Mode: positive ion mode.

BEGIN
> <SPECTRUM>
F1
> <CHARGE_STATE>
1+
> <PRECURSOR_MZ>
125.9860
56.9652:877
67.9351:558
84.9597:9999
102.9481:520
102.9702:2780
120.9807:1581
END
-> Probably not a sample metabolite as such: calcium adduct ion, CaC3H4NO2+. Estimated probability 0.89. Elutes at 132 s.

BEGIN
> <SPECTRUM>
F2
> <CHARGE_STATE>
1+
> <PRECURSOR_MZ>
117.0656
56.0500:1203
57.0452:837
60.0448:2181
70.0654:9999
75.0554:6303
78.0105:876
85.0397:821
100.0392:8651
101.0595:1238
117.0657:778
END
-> Ion C4H9N2O2+, likely [M+H]+ of C4H8N2O2; structure open. Estimated probability 0.88. Elutes at 163 s.
Peaks: 56.0500 = C3H6N+ (CH3NO2 lost); 57.0452 = C2H5N2+ (C2H4O2 lost); 60.0448 = C2H6NO+ (C2H3NO lost); 75.0554 = C2H7N2O+ (C2H2O lost); 85.0397 = C3H5N2O+ (CH4O lost); 100.0392 = C4H6NO2+ (NH3 lost); 117.0657 = C4H9N2O2+ (precursor)
Ranked candidates for C4H8N2O2 [M+H]+: CC(=O)NNC(C)=O 11%; N-Acetylglycinamide, CC(=O)NCC(N)=O 4%; other 85%

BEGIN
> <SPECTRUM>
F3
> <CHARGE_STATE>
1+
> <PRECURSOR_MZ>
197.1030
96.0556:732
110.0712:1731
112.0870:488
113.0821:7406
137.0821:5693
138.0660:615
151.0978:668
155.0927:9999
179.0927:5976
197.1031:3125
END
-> Ion C8H13N4O2+, likely [M+H]+ of C8H12N4O2; structure open. Estimated probability 0.87. Elutes at 178 s.
Peaks: 96.0556 = C4H6N3+ (C4H7NO2 lost); 110.0712 = C5H8N3+ (C3H5NO2 lost); 112.0870 = C5H10N3+ (C3H3NO2 lost); 113.0821 = C4H9N4+ (C4H4O2 lost); 137.0821 = C6H9N4+ (C2H4O2 lost); 138.0660 = C6H8N3O+ (C2H5NO lost); 151.0978 = C7H11N4+ (CH2O2 lost); 155.0927 = C6H11N4O+ (C2H2O lost); 179.0927 = C8H11N4O+ (H2O lost); 197.1031 = C8H13N4O2+ (precursor)

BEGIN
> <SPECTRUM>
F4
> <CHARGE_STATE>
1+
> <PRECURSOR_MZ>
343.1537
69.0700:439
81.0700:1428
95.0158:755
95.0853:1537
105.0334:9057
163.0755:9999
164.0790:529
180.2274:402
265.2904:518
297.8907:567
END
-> [M+H]+ of C20H22O5; probably Di(propylene glycol) dibenzoate, CC(COCC(C)OC(=O)c1ccccc1)OC(=O)c1ccccc1 or a near isomer. Estimated probability 0.81. Elutes at 153 s.
Peaks: 69.0700 = C5H9+; 81.0700 = C6H9+; 95.0853 = C7H11+; 105.0334 = C7H5O+; 163.0755 = C10H11O2+ (C10H12O3 lost)
Ranked candidates for C20H22O5 [M+H]+: Di(propylene glycol) dibenzoate, CC(COCC(C)OC(=O)c1ccccc1)OC(=O)c1ccccc1 30%; 2-(2-benzoyloxypropoxy)propyl benzoate, CC(COC(=O)c1ccccc1)OCC(C)OC(=O)c1ccccc1 11%; 3-(3-benzoyloxypropoxy)propyl benzoate, O=C(OCCCOCCCOC(=O)c1ccccc1)c1ccccc1 10%; 2-(1-benzoyloxypropan-2-yloxy)propyl benzoate, CC(COC(=O)c1ccccc1)OC(C)COC(=O)c1ccccc1 9%; other 40%

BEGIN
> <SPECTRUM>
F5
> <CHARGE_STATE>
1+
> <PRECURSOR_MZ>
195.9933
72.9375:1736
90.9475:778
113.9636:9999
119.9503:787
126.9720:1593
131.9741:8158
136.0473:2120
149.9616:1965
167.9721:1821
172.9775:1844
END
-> Likely inorganic or metal-containing ion. Estimated probability 0.80. Elutes at 115 s.

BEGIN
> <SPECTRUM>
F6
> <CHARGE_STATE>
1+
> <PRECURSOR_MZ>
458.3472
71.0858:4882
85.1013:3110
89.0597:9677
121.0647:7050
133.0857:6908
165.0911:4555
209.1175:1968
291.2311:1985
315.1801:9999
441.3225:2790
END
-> Tentatively CCCCCCCCCc1ccc(OCCOCCOCCOCCOCCO)cc1 or a related isomer (C25H44O6, [M+NH4]+). Estimated probability 0.51. Elutes at 157 s.
Peaks: 71.0858 = C5H11+; 85.1013 = C6H13+; 121.0647 = C8H9O+; 165.0911 = C10H13O2+; 209.1175 = C12H17O3+; 315.1801 = C16H27O6+ (C9H21N lost); 441.3225 = C25H45O6+ (NH3 lost)
Ranked candidates for C25H44O6 [M+NH4]+: CCCCCCC(C)(C)c1ccc(OCCOCCOCCOCCOCCO)cc1 28%; CCCCCCCCCc1ccc(OCCOCCOCCOCCOCCO)cc1 14%; other 58%

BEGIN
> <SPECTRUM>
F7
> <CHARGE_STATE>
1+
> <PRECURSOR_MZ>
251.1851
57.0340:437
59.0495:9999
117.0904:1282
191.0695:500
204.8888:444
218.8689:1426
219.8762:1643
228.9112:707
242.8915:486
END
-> Tentatively Tetrapropylene glycol, CC(O)COC(C)COC(C)COC(C)CO (C12H26O5, [M+H]+). Class: Organooxygen compounds. Estimated probability 0.59. Elutes at 120 s.
Peaks: 57.0340 = C3H5O+ (C9H22O4 lost); 59.0495 = C3H7O+ (C9H20O4 lost); 117.0904 = C6H13O2+ (C6H14O3 lost)
Ranked candidates for C12H26O5 [M+H]+: Tetrapropylene glycol, CC(O)COC(C)COC(C)COC(C)CO 59%; CC(O)COC(C)COCC(C)OCC(C)O 5%; other 36%

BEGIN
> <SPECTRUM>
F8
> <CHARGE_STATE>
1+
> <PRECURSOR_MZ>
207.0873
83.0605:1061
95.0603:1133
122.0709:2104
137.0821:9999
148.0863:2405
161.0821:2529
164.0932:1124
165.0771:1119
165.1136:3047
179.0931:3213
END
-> Tentative composition C9H11N4O2+. Estimated probability 0.81. Elutes at 212 s.
Peaks: 83.0605 = C4H7N2+ (C5H4N2O2 lost); 95.0603 = C5H7N2+ (C4H4N2O2 lost); 122.0709 = C6H8N3+ (C3H3NO2 lost); 137.0821 = C6H9N4+ (C3H2O2 lost); 148.0863 = C8H10N3+ (CHNO2 lost); 161.0821 = C8H9N4+ (CH2O2 lost); 165.0771 = C7H9N4O+ (C2H2O lost); 179.0931 = C8H11N4O+ (CO lost)

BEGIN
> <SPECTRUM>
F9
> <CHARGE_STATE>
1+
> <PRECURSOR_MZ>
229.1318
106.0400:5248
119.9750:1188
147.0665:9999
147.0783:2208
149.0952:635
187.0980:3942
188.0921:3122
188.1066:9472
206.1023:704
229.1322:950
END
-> Tentative formulas, best first: C14H17N2O+, score 0.42. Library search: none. Elutes at 168 s.

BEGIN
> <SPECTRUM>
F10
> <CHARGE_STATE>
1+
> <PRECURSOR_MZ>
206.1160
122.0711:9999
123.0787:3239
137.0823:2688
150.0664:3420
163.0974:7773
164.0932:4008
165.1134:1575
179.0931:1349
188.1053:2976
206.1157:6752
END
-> Precursor loses H2O to 188.1053. No confident formula. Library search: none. Elutes at 166 s.

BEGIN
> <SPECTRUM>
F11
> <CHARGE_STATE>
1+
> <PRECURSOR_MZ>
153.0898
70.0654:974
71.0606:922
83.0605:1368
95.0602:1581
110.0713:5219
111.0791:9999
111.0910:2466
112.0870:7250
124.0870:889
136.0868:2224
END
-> Precursor loses C2H2O to 111.0791. Tentative formulas, best first: C9H13O2+, score 0.76. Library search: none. Elutes at 197 s.

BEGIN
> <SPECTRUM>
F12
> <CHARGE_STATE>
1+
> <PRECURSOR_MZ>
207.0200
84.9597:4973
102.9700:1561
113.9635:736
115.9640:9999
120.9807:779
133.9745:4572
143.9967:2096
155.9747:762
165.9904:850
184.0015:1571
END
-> Likely inorganic or metal-containing ion. Estimated probability 0.80. Elutes at 132 s.

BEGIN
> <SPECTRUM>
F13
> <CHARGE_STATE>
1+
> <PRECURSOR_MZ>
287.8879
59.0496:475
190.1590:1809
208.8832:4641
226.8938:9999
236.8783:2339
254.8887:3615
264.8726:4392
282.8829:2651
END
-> Likely inorganic or metal-containing ion. Estimated probability 0.80. Elutes at 132 s.

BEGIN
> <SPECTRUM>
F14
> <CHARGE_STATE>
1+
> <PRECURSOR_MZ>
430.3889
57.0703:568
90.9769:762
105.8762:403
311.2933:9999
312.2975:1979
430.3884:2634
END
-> Tentative composition C25H52NO4+. Estimated probability 0.87. Elutes at 154 s.
Peaks: 57.0703 = C4H9+; 311.2933 = C20H39O2+ (C5H13NO2 lost); 430.3884 = C25H52NO4+ (precursor)
Ranked candidates for C25H52NO4 [M]+: bis(2-hydroxyethyl)-methyl-(2-octadecanoyloxyethyl)azanium, CCCCCCCCCCCCCCCCCC(=O)OCC[N+](C)(CCO)CCO 45%; other 55%

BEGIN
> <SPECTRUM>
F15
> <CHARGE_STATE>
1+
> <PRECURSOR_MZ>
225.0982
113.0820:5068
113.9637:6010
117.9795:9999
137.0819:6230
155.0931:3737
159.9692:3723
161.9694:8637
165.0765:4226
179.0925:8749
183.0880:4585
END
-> Tentative composition C9H13N4O3+. Some main peaks are unassigned, so the spectrum may be mixed. Elutes at 166 s.

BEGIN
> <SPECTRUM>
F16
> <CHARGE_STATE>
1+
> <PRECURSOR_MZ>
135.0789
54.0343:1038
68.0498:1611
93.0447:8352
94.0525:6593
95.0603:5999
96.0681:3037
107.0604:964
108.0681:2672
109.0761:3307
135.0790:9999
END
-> Precursor loses HCN to 108.0681. No confident formula. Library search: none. Elutes at 177 s.

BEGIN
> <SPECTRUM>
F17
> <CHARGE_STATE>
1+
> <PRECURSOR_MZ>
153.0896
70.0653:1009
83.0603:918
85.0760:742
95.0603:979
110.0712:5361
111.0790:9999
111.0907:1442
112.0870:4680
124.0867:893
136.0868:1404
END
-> Precursor loses C2H2O to 111.0790. No confident formula. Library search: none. Elutes at 163 s.

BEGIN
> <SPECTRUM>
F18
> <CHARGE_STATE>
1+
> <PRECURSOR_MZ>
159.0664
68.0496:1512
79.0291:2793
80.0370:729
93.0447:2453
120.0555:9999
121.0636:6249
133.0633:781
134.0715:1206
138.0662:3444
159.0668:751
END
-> Tentative composition C8H7N4+. Estimated probability 0.58. Elutes at 162 s.
Peaks: 79.0291 = C4H3N2+ (C4H4N2 lost); 93.0447 = C5H5N2+ (C3H2N2 lost); 120.0555 = C6H6N3+ (C2HN lost); 159.0668 = C8H7N4+ (precursor)

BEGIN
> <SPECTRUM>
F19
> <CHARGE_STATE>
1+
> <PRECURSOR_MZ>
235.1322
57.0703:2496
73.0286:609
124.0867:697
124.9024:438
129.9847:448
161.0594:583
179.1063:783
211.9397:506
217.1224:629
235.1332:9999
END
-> Tentative composition C14H19O3+. Estimated probability 0.65. Elutes at 145 s.
Peaks: 57.0703 = C4H9+ (C10H10O3 lost); 73.0286 = C3H5O2+ (C11H14O lost); 161.0594 = C10H9O2+ (C4H10O lost); 179.1063 = C11H15O2+ (C3H4O lost); 217.1224 = C14H17O2+ (H2O lost); 235.1332 = C14H19O3+ (precursor)

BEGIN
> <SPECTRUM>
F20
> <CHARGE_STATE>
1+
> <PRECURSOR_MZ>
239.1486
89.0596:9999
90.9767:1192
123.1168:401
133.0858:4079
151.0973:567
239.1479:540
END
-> [M+H]+ of C10H22O6; probably pentaethylene glycol, OCCOCCOCCOCCOCCO or a near isomer. Class: Organooxygen compounds. Estimated probability 0.82. Elutes at 157 s.
Peaks: 89.0596 = C4H9O2+ (C6H14O4 lost); 123.1168 = C9H15+ (CH8O6 lost); 133.0858 = C6H13O3+ (C4H10O3 lost); 151.0973 = C6H15O4+ (C4H8O2 lost); 239.1479 = C10H23O6+ (precursor)
Ranked candidates for C10H22O6 [M+H]+: pentaethylene glycol, OCCOCCOCCOCCOCCO 44%; other 56%

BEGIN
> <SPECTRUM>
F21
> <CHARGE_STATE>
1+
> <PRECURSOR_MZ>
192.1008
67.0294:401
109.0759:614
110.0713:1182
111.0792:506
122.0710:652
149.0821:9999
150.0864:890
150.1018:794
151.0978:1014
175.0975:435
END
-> Tentative formulas, best first: C11H14NO2+, score 0.26. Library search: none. Elutes at 195 s.

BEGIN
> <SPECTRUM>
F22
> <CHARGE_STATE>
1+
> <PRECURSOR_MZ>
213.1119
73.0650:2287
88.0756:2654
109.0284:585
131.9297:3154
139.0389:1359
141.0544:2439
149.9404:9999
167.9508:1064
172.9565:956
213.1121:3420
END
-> Tentative composition C11H17O4+. The call may need more than this one scan. Some main peaks are unassigned, so the spectrum may be mixed. Elutes at 137 s.

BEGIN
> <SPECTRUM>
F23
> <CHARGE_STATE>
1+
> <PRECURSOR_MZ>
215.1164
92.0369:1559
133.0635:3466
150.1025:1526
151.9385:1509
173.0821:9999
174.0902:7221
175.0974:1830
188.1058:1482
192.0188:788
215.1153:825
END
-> Precursor loses HCN to 188.1058. Tentative formulas, best first: C13H15N2O+, score 0.24. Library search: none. Elutes at 166 s.

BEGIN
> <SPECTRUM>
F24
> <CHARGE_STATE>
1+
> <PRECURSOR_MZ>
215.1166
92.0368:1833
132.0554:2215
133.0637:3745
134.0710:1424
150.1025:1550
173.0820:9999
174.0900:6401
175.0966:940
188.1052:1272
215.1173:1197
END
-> Precursor loses HCN to 188.1052. Tentative formulas, best first: C13H15N2O+, score 0.61. The first would be C13H14N2O as [M+H]+. Assuming C13H15N2O+: assigned ions: 188.1052 C12H14NO+, 174.0900 C11H12NO+, 133.0637 C9H9O+. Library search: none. Elutes at 196 s.

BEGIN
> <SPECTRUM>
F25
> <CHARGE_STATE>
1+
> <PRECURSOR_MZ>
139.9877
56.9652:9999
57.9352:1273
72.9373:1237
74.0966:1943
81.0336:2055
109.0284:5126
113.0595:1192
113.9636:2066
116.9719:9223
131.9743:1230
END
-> No confident formula. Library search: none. Elutes at 128 s.

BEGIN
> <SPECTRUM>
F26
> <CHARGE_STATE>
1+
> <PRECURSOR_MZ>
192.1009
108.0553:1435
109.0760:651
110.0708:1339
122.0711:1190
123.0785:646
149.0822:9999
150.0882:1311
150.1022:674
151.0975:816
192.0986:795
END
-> Tentative formulas, best first: C11H14NO2+, score 0.32. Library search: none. Elutes at 164 s.

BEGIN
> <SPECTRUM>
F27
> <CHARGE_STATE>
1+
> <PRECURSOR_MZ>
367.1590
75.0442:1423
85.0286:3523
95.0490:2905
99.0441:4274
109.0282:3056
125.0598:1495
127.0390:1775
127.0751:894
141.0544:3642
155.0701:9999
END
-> Tentative composition C15H27O10+. Estimated probability 0.88. Elutes at 127 s.
Peaks: 75.0442 = C3H7O2+; 85.0286 = C4H5O2+; 95.0490 = C6H7O+; 99.0441 = C5H7O2+; 109.0282 = C6H5O2+; 125.0598 = C7H9O2+; 127.0390 = C6H7O3+; 127.0751 = C7H11O2+; 141.0544 = C7H9O3+; 155.0701 = C8H11O3+

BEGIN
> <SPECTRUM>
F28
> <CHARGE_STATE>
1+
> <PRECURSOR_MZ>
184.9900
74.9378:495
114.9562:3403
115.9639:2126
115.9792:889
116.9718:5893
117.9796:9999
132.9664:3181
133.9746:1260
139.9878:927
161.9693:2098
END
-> Likely inorganic or metal-containing ion. Estimated probability 0.80. Elutes at 203 s.

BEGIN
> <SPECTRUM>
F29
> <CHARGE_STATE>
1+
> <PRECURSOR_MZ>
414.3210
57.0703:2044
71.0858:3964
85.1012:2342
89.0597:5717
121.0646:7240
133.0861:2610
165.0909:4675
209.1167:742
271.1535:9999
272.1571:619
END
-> Tentatively nonoxynol 4, CCCCCCCCCc1ccc(OCCOCCOCCOCCO)cc1 or a related isomer (C23H40O5, [M+NH4]+). Estimated probability 0.51. Elutes at 157 s.
Peaks: 57.0703 = C4H9+; 71.0858 = C5H11+; 85.1012 = C6H13+; 121.0646 = C8H9O+; 165.0909 = C10H13O2+; 209.1167 = C12H17O3+; 271.1535 = C14H23O5+ (C9H21N lost)
Ranked candidates for C23H40O5 [M+NH4]+: CCCCCCC(C)(C)c1ccc(OCCOCCOCCOCCO)cc1 30%; nonoxynol 4, CCCCCCCCCc1ccc(OCCOCCOCCOCCO)cc1 19%; other 51%

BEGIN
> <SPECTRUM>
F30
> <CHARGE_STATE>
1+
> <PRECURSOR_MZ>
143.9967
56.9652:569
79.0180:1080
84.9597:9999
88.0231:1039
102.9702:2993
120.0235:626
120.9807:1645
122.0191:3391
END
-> Likely inorganic or metal-containing ion. Estimated probability 0.80. Elutes at 111 s.

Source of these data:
Mass spectrometer: Q Exactive
Study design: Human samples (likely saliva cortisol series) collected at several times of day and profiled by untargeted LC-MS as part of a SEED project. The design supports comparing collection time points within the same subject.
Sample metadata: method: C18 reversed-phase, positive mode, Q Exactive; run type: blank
Study: SEED - - part 1 Jan 2018
Keywords: SEED, Human
